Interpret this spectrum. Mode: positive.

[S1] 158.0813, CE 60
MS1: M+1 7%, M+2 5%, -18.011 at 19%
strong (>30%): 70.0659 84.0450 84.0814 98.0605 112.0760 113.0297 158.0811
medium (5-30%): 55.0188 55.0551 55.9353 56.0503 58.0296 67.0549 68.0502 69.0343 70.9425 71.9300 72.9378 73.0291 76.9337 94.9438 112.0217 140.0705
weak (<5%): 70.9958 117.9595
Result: Tentative composition C7H12NO3+. Eluted at 189 s.
Peaks: m/z 158.0811 C7H12NO3+ (precursor); m/z 140.0705 C7H10NO2+ loss of H2O; m/z 112.0760 C6H10NO+ loss of CH2O2; m/z 98.0605 C5H8NO+ loss of C2H4O2; m/z 84.0814 C5H10N+ loss of C2H2O3; m/z 84.0450 C4H6NO+ loss of C3H6O2; m/z 73.0291 C3H5O2+ loss of C4H7NO; m/z 70.0659 C4H8N+ loss of C3H4O3; m/z 69.0343 C4H5O+ loss of C3H7NO2; m/z 68.0502 C4H6N+ loss of C3H6O3; m/z 67.0549 C5H7+ loss of C2H5NO3; m/z 58.0296 C2H4NO+; m/z 56.0503 C3H6N+; m/z 55.0551 C4H7+; m/z 55.0188 C3H3O+

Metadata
Organism: Rattus norvegicus
MS platform: Thermo Q Exactive Orbitrap
Sample metadata: material: feces; health: CCl4-induced liver fibrosis; time: 2 weeks; treatment: Rhododendron molle extract; dose: 0.315 g/kg body weight; concentration: 0.315g/kg (body weight)
Project: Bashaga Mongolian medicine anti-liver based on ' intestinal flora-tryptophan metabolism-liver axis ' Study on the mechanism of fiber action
